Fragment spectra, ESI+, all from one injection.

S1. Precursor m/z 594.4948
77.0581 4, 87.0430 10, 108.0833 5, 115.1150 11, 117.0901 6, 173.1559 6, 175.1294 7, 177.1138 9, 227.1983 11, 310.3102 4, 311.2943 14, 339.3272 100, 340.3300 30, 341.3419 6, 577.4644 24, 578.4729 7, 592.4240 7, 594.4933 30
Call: Best ion formula, uncertain: C32H68NO8+. This ion alone may not settle the call. Some main peaks are unassigned, so the spectrum may be mixed. Elutes at 517 s.

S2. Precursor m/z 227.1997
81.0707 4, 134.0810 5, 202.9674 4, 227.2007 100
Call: Best ion formula, uncertain: C14H27O2+. A better scan would help confirm this. Elutes at 535 s.

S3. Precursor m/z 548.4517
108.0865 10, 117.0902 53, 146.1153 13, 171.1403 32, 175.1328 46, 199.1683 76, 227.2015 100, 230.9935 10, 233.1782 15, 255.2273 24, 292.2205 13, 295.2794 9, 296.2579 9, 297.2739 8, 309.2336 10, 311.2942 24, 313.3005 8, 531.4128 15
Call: Best ion formula, uncertain: C30H62NO7+. A better scan would help confirm this. (p = 0.81). Elutes at 525 s.

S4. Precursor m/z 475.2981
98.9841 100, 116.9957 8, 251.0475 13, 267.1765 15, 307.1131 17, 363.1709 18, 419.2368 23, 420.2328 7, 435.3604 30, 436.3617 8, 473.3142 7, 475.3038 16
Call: Precursor loses C4H8 to 419.2368. Best ion formula, uncertain: C28H44O4P+. A better scan would help confirm this. (p = 0.88). Elutes at 540 s.
Ranked candidates for C28H43O4P [M+H]+: 0.12 CC(C)(C)CC(C)(C)c1ccc(OP(=O)(O)Oc2ccc(C(C)(C)CC(C)(C)C)cc2)cc1; 0.04 bis(2,4-ditert-butylphenyl) hydrogen phosphate, CC(C)(C)c1ccc(OP(=O)(O)Oc2ccc(C(C)(C)C)cc2C(C)(C)C)c(C(C)(C)C)c1; 0.84 other

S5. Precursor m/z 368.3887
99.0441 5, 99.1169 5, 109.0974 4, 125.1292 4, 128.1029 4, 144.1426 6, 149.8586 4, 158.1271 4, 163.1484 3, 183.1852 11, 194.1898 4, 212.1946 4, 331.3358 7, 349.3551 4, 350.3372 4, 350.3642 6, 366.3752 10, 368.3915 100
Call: By mass alone: 163.1484 C12H19+, 99.1169 C7H15+, 99.0441 C5H7O2+. No formula scored well. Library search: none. Elutes at 534 s.

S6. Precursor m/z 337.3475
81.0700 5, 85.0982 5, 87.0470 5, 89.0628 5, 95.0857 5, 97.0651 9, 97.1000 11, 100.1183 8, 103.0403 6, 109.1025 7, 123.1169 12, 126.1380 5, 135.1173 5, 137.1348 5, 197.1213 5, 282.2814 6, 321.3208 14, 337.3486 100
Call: By mass alone: 123.1169 C9H15+, 97.1000 C7H13+, 97.0651 C6H9O+. No formula scored well. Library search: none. Elutes at 518 s.

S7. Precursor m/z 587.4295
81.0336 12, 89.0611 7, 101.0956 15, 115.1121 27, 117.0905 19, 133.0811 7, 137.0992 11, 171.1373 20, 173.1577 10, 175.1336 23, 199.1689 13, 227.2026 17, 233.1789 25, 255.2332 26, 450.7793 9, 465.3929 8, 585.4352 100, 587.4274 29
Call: By mass alone: 115.1121 C7H15O+, 81.0336 C5H5O+. No formula scored well. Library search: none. Elutes at 522 s.

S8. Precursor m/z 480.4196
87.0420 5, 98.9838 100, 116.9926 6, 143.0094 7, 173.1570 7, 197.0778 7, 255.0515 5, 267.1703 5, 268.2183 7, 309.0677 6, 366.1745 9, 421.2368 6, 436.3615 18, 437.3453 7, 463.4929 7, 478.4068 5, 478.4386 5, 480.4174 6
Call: C26H59NO4P+; most likely C26H55O4P as [M+NH4]+. No structure assigned. Likely class: Organic phosphoric acids and derivatives. A better scan would help confirm this. (p = 0.71). Elutes at 530 s.
Ranked candidates for C26H55O4P [M+NH4]+: 0.23 didodecyl ethyl phosphate, CCCCCCCCCCCCOP(=O)(OCC)OCCCCCCCCCCCC; 0.77 other

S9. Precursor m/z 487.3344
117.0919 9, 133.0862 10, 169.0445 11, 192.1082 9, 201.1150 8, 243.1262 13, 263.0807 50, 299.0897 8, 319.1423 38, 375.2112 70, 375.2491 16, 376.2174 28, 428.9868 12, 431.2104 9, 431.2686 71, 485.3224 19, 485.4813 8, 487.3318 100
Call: Composition C30H48O3P+; not identified further. A better scan would help confirm this. Elutes at 513 s.

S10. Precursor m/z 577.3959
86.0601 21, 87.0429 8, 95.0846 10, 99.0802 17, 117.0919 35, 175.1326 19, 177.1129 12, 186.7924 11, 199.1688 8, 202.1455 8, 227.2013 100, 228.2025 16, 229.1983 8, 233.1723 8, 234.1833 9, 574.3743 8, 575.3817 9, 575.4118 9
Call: Best ion formula, uncertain: C30H57O10+. A better scan would help confirm this. (p = 0.77). Elutes at 514 s.
Ranked candidates for C30H56O10 [M+H]+: 0.09 CCCCCCCCCCCC(O)CC(=O)OC(CCCCCCC)CC(=O)OC1OC(CO)C(O)C(O)C1O; 0.07 C=C(C)C(=O)OCCOCCOCCOCCOCCOCCOCCOC(=O)CCCCCCCCCCC; 0.05 CCCCCCCCCCCC(CC(=O)OC(=O)CC(O)CCCCCCC)OC1OC(CO)C(O)C(O)C1O; 0.79 other

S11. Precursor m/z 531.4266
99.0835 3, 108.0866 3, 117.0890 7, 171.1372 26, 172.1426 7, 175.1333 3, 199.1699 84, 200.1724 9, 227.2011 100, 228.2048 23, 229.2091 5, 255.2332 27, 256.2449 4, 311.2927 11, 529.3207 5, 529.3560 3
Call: Composition C30H59O7+; not identified further. A better scan would help confirm this. (p = 0.93). Elutes at 525 s.

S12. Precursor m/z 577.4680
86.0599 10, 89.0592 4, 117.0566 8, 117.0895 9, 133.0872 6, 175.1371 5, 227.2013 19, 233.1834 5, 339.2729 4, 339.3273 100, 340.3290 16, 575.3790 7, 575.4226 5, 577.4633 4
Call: Best ion formula, uncertain: C32H65O8+. A better scan would help confirm this. Elutes at 516 s.

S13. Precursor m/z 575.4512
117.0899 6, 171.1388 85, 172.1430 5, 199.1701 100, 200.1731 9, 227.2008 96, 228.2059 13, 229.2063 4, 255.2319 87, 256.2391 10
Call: [M+H]+ of C32H62O8; a weak lead is CCCCCCCCCCCC(=O)OCCOCCOCCOCCOCCOC(=O)CCCCCCCCC or something close to it. Likely class: Glycerolipids. (p = 0.69). Elutes at 522 s.
Ranked candidates for C32H62O8 [M+H]+: 0.69 CCCCCCCCCCCC(=O)OCCOCCOCCOCCOCCOC(=O)CCCCCCCCC; 0.31 other

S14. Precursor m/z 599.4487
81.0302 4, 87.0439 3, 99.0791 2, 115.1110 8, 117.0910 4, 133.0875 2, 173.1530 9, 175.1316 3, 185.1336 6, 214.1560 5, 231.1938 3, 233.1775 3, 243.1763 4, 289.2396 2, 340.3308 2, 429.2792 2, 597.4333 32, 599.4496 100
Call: Best ion formula, uncertain: C32H64NaO8+. A better scan would help confirm this. Elutes at 518 s.

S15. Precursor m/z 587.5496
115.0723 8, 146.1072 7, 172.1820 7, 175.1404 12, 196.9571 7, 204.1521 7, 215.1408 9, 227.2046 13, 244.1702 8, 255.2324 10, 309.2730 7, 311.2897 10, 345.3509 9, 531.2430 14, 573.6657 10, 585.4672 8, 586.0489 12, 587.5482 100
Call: Best ion formula, uncertain: C36H72N2NaO2+. This ion alone may not settle the call. Elutes at 538 s.

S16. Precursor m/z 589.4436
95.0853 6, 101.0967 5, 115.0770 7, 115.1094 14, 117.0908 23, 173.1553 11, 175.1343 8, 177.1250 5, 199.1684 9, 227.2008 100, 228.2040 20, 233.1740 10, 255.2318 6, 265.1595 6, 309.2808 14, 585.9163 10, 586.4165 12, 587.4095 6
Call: Best ion formula, uncertain: C36H61O6+. A better scan would help confirm this. (p = 0.69). Elutes at 514 s.

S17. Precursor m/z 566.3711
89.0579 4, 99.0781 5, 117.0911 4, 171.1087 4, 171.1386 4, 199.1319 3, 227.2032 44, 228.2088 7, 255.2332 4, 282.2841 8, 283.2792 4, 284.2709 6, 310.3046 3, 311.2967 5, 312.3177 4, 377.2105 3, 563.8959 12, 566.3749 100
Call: By mass alone: 171.1386 C10H19O2+, 117.0911 C6H13O2+. No formula scored well. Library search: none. Elutes at 517 s.

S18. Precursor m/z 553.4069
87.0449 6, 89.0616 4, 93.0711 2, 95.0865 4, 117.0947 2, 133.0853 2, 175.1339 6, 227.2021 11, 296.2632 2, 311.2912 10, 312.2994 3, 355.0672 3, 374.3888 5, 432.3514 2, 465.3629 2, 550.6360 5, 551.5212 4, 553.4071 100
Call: Best ion formula, uncertain: C30H58NaO7+. This ion alone may not settle the call. Elutes at 523 s.

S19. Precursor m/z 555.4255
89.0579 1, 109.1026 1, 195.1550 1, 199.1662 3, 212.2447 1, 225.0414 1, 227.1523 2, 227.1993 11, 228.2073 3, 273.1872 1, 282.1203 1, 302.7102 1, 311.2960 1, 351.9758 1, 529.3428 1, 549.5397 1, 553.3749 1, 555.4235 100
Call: C30H60NaO7+; most likely C30H60O7 as [M+Na]+. No structure assigned. A better scan would help confirm this. (p = 0.74). Elutes at 518 s.
Ranked candidates for C30H60O7 [M+Na]+: 0.48 CCCCCCCCCCCC(=O)OCCOCCOCCOCCOCCOCCCCCCCC; 0.52 other

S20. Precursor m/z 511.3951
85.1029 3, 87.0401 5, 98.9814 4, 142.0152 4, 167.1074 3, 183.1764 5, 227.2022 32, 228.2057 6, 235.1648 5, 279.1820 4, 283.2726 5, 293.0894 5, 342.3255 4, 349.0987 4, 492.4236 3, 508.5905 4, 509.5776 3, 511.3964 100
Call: Best ion formula, uncertain: C28H56NaO6+. A better scan would help confirm this. Elutes at 520 s.

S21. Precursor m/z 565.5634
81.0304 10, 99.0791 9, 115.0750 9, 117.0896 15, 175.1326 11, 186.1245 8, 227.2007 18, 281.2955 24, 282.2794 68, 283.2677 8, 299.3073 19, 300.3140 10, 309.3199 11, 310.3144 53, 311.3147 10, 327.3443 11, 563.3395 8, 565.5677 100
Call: Best ion formula, uncertain: C36H73N2O2+. A better scan would help confirm this. Elutes at 529 s.

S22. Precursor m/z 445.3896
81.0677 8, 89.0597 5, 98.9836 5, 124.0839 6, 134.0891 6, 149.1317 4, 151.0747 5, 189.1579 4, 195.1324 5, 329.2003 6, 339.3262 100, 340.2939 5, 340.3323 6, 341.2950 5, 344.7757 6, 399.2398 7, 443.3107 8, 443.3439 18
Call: Best ion formula, uncertain: C26H53O5+. (p = 0.57). Elutes at 521 s.
Ranked candidates for C26H52O5 [M+H]+: 0.32 2-[2-(2-hydroxyethoxy)ethoxy]ethyl icosanoate, CCCCCCCCCCCCCCCCCCCC(=O)OCCOCCOCCO; 0.08 2-[2-(2-hydroxyethoxy)ethoxy]ethyl 2,2-dihexyloctanoate, CCCCCCC(CCCCCC)(CCCCCC)C(=O)OCCOCCOCCO; 0.05 CCCCC(CC)CC(CC)(CC(CC)CCCC)C(=O)OCCOCCOCCO; 0.55 other

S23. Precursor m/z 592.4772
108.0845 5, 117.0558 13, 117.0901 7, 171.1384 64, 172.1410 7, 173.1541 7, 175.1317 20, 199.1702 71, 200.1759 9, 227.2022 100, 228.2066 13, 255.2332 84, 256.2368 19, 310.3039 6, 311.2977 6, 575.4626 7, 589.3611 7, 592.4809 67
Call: Best ion formula, uncertain: C32H66NO8+. This ion alone may not settle the call. Elutes at 522 s.

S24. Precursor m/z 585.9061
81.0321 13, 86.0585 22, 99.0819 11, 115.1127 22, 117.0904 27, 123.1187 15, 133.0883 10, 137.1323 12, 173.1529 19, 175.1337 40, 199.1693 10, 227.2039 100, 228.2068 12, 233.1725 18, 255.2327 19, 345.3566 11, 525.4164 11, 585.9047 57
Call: By mass alone: 137.1323 C10H17+. No formula scored well. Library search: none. Elutes at 515 s.

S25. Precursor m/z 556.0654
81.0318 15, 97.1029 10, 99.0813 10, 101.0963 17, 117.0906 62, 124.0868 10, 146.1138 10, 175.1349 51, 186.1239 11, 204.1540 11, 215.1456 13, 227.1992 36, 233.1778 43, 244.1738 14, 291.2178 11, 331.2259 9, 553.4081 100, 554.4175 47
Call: By mass alone: 101.0963 C6H13O+, 99.0813 C6H11O+. No formula scored well. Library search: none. Elutes at 527 s.

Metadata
Organism or sample type: Homo sapiens
Instrument: maXis
Study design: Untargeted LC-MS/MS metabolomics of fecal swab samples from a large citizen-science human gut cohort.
Material: feces
Clinical group: unhealthy (not otherwise specified)
Extract: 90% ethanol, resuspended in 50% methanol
Project: AmericanGut3K dataset
Repository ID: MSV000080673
